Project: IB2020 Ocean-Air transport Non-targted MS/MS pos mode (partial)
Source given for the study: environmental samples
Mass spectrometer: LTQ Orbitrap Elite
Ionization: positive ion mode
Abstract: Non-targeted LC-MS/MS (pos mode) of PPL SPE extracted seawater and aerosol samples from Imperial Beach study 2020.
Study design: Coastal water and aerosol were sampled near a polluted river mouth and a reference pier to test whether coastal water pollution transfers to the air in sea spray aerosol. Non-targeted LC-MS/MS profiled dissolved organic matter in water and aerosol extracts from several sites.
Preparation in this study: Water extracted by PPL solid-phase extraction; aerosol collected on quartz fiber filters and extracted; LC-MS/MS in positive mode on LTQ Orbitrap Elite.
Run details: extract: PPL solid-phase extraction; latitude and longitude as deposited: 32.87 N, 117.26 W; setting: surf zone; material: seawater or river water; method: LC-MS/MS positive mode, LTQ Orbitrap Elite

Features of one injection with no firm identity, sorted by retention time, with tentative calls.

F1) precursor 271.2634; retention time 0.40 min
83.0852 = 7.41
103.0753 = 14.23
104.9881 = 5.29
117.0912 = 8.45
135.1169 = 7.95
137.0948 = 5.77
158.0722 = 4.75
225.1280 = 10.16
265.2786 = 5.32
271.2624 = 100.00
C17H35O2+; most likely C17H34O2 as [M+H]+. No structure assigned.

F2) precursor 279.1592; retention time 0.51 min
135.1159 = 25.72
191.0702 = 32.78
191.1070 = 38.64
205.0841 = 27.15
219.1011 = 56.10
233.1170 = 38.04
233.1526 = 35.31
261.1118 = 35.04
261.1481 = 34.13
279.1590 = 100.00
Composition C16H23O4+; not identified further.

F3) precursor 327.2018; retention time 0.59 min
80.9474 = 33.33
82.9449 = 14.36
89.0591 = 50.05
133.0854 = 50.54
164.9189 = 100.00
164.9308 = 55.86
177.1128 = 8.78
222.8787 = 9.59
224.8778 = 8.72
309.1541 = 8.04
Composition C14H31O8+; not identified further. Some main peaks are unassigned, so the spectrum may be mixed.

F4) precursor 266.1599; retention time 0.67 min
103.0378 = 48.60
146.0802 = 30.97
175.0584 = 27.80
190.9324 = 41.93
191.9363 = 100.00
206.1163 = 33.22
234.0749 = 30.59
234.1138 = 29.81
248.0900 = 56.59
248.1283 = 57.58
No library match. No confident formula. Small ions: 146.0802 C6H12NO3+.

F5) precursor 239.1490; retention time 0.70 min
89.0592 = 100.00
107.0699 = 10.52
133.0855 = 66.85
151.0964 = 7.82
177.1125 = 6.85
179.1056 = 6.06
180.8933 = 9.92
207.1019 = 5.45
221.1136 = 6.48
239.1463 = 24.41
Likely pentaethylene glycol, OCCOCCOCCOCCOCCO or a close isomer (C10H22O6, [M+H]+). Class: Organooxygen compounds. Confidence 0.79.
Candidates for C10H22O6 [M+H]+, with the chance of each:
pentaethylene glycol, OCCOCCOCCOCCOCCO: 0.49
not listed: 0.51
Peak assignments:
m/z 239.1463 precursor
m/z 151.0964 C6H15O4+ loss of C4H8O2
m/z 133.0855 C6H13O3+
m/z 107.0699 C4H11O3+
m/z 89.0592 C4H9O2+

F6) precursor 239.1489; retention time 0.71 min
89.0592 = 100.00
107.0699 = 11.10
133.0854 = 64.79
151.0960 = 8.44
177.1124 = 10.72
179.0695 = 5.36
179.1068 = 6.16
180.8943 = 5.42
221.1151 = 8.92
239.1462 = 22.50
Likely pentaethylene glycol, OCCOCCOCCOCCOCCO or a close isomer (C10H22O6, [M+H]+). Confidence 0.79.
Candidates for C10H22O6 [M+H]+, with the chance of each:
pentaethylene glycol, OCCOCCOCCOCCOCCO: 0.49
not listed: 0.51
Peak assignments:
m/z 239.1462 precursor
m/z 151.0960 C6H15O4+ loss of C4H8O2
m/z 133.0854 C6H13O3+
m/z 107.0699 C4H11O3+
m/z 89.0592 C4H9O2+

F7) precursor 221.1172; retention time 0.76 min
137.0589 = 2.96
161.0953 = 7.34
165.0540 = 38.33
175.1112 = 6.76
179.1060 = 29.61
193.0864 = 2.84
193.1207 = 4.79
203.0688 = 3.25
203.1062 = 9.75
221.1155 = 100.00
C13H17O3+; most likely C13H16O3 as [M+H]+. No structure assigned. Confidence 0.78.
Peak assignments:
m/z 221.1155 precursor
m/z 203.1062 C13H15O2+ loss of H2O
m/z 193.1207 C12H17O2+ loss of CO
m/z 179.1060 C11H15O2+ loss of C2H2O
m/z 175.1112 C12H15O+ loss of CH2O2
m/z 165.0540 C9H9O3+ loss of C4H8
m/z 161.0953 C11H13O+ loss of C2H4O2
m/z 137.0589 C8H9O2+ loss of C5H8O

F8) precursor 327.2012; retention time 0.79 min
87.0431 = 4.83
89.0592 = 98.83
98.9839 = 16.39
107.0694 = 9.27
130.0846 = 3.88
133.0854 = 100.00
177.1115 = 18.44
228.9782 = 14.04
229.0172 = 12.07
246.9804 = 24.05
Tentatively heptaethylene glycol, OCCOCCOCCOCCOCCOCCOCCO (C14H30O8, [M+H]+). This scan alone may not settle the call. Confidence 0.57.
Candidates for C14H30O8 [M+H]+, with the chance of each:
heptaethylene glycol, OCCOCCOCCOCCOCCOCCOCCO: 0.57
not listed: 0.43
Peak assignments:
m/z 177.1115 C8H17O4+
m/z 133.0854 C6H13O3+
m/z 107.0694 C4H11O3+
m/z 89.0592 C4H9O2+
m/z 87.0431 C4H7O2+

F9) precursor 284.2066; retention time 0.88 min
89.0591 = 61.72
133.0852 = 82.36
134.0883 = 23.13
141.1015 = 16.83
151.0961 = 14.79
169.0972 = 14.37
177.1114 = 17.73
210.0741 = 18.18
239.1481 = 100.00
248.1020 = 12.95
C12H30NO6+; most likely C12H26O6 as [M+NH4]+. No structure assigned. Class: Organooxygen compounds. This scan alone may not settle the call. Confidence 0.87.
Candidates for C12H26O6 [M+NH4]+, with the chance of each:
3,6,9,12,15-Pentaoxaheptadecan-1-ol, CCOCCOCCOCCOCCOCCO: 0.44
not listed: 0.56
Peak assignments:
m/z 239.1481 C10H23O6+ loss of C2H7N
m/z 151.0961 C6H15O4+
m/z 133.0852 C6H13O3+
m/z 89.0591 C4H9O2+

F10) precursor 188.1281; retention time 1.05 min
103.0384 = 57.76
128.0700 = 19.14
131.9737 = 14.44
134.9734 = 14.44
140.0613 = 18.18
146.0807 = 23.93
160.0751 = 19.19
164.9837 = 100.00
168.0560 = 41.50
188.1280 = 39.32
Tentative composition C9H18NO3+.

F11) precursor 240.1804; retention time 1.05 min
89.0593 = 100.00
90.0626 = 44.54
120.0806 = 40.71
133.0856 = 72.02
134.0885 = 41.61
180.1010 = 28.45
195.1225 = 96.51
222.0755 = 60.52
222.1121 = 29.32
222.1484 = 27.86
Composition C10H26NO5+; not identified further. This scan alone may not settle the call.

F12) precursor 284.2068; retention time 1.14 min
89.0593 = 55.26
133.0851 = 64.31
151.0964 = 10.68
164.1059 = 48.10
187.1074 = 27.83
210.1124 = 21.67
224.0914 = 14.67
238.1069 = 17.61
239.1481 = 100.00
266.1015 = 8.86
C12H30NO6+; most likely C12H26O6 as [M+NH4]+. No structure assigned. Class: Organooxygen compounds. This scan alone may not settle the call. Confidence 0.86.
Candidates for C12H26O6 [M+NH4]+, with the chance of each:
3,6,9,12,15-Pentaoxaheptadecan-1-ol, CCOCCOCCOCCOCCOCCO: 0.49
not listed: 0.51
Peak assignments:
m/z 239.1481 C10H23O6+ loss of C2H7N
m/z 151.0964 C6H15O4+
m/z 133.0851 C6H13O3+
m/z 89.0593 C4H9O2+

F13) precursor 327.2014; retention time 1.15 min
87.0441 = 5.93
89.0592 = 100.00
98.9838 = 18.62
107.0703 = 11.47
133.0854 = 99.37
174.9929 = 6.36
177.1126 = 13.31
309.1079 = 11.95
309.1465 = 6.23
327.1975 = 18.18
[M+H]+ of C14H30O8, probably heptaethylene glycol, OCCOCCOCCOCCOCCOCCOCCO. Class: Organooxygen compounds. This scan alone may not settle the call. Confidence 0.81.
Candidates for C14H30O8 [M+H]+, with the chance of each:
heptaethylene glycol, OCCOCCOCCOCCOCCOCCOCCO: 0.81
not listed: 0.19
Peak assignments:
m/z 327.1975 precursor
m/z 133.0854 C6H13O3+ from *CCOCCOCCO
m/z 107.0703 C4H11O3+ from *OCCOCCO
m/z 89.0592 C4H9O2+ from *CCOCCO
m/z 87.0441 C4H7O2+

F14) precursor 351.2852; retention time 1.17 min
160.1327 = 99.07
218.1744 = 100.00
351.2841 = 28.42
Tentatively CC(O)COC(C)CN(CCN(CC(C)O)CC(C)O)CC(C)O (C17H38N2O5, [M+H]+). Confidence 0.62.
Candidates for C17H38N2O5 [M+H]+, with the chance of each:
CC(O)COC(C)CN(CCN(CC(C)O)CC(C)O)CC(C)O: 0.62
not listed: 0.38
Peak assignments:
m/z 351.2841 precursor
m/z 218.1744 C11H24NO3+
m/z 160.1327 C8H18NO2+

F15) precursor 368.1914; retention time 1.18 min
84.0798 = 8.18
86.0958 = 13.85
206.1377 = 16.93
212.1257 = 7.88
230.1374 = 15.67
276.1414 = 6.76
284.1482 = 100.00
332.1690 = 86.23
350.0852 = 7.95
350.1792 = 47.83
C15H30NO9+; most likely C15H29NO9 as [M+H]+. No structure assigned. Confidence 0.83.
Peak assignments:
m/z 350.1792 C15H28NO8+ loss of H2O
m/z 332.1690 C15H26NO7+ loss of 2 H2O
m/z 284.1482 C14H22NO5+ loss of CH8O4
m/z 230.1374 C11H20NO4+
m/z 206.1377 C9H20NO4+
m/z 86.0958 C5H12N+
m/z 84.0798 C5H10N+

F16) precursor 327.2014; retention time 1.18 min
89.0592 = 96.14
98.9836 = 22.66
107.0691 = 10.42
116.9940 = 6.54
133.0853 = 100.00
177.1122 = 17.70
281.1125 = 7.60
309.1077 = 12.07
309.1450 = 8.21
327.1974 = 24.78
[M+H]+ of C14H30O8, probably heptaethylene glycol, OCCOCCOCCOCCOCCOCCOCCO. Class: Organooxygen compounds. This scan alone may not settle the call. Confidence 0.81.
Candidates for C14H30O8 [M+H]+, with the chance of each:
heptaethylene glycol, OCCOCCOCCOCCOCCOCCOCCO: 0.81
not listed: 0.19
Peak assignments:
m/z 327.1974 precursor
m/z 177.1122 C8H17O4+ from *CCOCCOCCOCCO
m/z 133.0853 C6H13O3+ from *CCOCCOCCO
m/z 107.0691 C4H11O3+ from *OCCOCCO
m/z 89.0592 C4H9O2+ from *CCOCCO

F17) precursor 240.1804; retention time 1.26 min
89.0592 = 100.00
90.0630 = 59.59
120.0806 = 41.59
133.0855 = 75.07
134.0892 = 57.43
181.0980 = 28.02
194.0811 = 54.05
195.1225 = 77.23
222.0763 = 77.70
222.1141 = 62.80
Tentative composition C10H26NO5+.

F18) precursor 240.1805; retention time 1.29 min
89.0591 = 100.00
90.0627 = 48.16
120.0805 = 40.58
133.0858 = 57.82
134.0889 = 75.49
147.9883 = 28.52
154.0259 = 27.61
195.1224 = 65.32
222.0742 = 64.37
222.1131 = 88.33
Composition C10H26NO5+; not identified further. This scan alone may not settle the call.

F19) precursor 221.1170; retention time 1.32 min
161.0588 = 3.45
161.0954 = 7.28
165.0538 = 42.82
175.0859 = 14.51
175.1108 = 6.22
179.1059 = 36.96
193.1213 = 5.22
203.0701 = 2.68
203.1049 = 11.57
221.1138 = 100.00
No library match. No confident formula. Neutral losses: H2O to 203.1049, C2H2O to 179.1059, C4H8 to 165.0538, C2H4O2 to 161.0954.

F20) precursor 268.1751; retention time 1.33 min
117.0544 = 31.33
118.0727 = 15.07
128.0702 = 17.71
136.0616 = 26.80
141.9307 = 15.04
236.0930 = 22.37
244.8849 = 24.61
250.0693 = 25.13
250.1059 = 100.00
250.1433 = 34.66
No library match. No confident formula. Small ions: 136.0616 C5H6N5+.

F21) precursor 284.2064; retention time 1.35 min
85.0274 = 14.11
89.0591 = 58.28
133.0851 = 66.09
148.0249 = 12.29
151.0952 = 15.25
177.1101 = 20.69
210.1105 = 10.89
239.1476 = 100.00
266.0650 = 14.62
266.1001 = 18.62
Tentatively 3,6,9,12,15-Pentaoxaheptadecan-1-ol, CCOCCOCCOCCOCCOCCO (C12H26O6, [M+NH4]+). Class: Organooxygen compounds. Confidence 0.52.
Candidates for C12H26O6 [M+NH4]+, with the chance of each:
3,6,9,12,15-Pentaoxaheptadecan-1-ol, CCOCCOCCOCCOCCOCCO: 0.52
not listed: 0.48
Peak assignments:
m/z 239.1476 C10H23O6+ loss of C2H7N
m/z 151.0952 C6H15O4+
m/z 133.0851 C6H13O3+
m/z 89.0591 C4H9O2+
m/z 85.0274 C4H5O2+

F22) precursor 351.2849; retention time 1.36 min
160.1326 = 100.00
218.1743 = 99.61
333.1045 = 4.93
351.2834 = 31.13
Tentatively CC(O)COC(C)CN(CCN(CC(C)O)CC(C)O)CC(C)O (C17H38N2O5, [M+H]+). Confidence 0.62.
Candidates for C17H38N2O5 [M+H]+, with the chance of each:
CC(O)COC(C)CN(CCN(CC(C)O)CC(C)O)CC(C)O: 0.62
not listed: 0.38
Peak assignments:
m/z 351.2834 precursor
m/z 218.1743 C11H24NO3+
m/z 160.1326 C8H18NO2+

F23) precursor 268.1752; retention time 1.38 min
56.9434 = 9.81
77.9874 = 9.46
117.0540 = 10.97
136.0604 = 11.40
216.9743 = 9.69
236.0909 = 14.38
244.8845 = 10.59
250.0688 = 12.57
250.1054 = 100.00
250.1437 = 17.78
Tentative composition C11H26NO6+. This spectrum alone may not be enough to confirm it.

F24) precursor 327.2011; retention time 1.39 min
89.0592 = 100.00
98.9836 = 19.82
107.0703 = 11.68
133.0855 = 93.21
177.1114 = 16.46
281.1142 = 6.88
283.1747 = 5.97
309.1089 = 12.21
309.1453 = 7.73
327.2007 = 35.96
Likely heptaethylene glycol, OCCOCCOCCOCCOCCOCCOCCO or a close isomer (C14H30O8, [M+H]+). Confidence 0.78.
Candidates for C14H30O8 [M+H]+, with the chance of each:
heptaethylene glycol, OCCOCCOCCOCCOCCOCCOCCO: 0.42
not listed: 0.58
Peak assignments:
m/z 327.2007 precursor
m/z 283.1747 C12H27O7+ loss of C2H4O
m/z 177.1114 C8H17O4+
m/z 133.0855 C6H13O3+
m/z 107.0703 C4H11O3+
m/z 89.0592 C4H9O2+

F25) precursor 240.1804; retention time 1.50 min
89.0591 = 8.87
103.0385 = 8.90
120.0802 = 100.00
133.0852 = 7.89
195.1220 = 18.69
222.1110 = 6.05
Composition C10H26NO5+; not identified further. Class: Organooxygen compounds. This scan alone may not settle the call. Confidence 0.97.
Peak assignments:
m/z 195.1220 C8H19O5+ loss of C2H7N
m/z 103.0385 C4H7O3+
m/z 89.0591 C4H9O2+

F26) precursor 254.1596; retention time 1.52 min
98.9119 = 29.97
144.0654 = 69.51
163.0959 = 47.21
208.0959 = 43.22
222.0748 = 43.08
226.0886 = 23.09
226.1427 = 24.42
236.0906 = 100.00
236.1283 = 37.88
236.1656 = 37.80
Composition C10H24NO6+; not identified further. This scan alone may not settle the call.

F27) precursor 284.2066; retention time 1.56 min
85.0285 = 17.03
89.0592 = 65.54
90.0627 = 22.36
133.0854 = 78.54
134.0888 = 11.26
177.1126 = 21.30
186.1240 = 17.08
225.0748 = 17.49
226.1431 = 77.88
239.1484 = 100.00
C12H30NO6+; most likely C12H26O6 as [M+NH4]+. No structure assigned. Confidence 0.83.
Peak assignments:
m/z 239.1484 C10H23O6+ loss of C2H7N
m/z 133.0854 C6H13O3+
m/z 89.0592 C4H9O2+
m/z 85.0285 C4H5O2+

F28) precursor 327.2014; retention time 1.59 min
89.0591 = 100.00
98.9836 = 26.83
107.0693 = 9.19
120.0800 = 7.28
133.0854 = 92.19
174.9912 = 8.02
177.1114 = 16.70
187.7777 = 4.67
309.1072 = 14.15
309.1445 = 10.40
[M+H]+ of C14H30O8, probably heptaethylene glycol, OCCOCCOCCOCCOCCOCCOCCO. Class: Organooxygen compounds. This scan alone may not settle the call. Confidence 0.81.
Candidates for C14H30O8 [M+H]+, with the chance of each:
heptaethylene glycol, OCCOCCOCCOCCOCCOCCOCCO: 0.81
not listed: 0.19
Peak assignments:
m/z 177.1114 C8H17O4+ from *CCOCCOCCOCCO
m/z 133.0854 C6H13O3+ from *CCOCCOCCO
m/z 107.0693 C4H11O3+ from *OCCOCCO
m/z 89.0591 C4H9O2+ from *CCOCCO

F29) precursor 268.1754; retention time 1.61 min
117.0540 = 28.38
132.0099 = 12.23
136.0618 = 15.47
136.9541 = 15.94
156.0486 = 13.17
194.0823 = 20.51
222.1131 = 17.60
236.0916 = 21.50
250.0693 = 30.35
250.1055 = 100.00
Tentative composition C11H26NO6+. This spectrum alone may not be enough to confirm it.

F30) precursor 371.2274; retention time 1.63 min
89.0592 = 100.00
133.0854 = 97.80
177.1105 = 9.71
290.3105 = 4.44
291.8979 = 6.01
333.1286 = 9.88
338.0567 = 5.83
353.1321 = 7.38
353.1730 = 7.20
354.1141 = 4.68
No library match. Candidate ion formulas, none certain: C16H35O9+, score 0.68. The first would be C16H34O9 as [M+H]+. Under C16H35O9+: peaks explained: 177.1105 C8H17O4+, 133.0854 C6H13O3+, 89.0592 C4H9O2+.
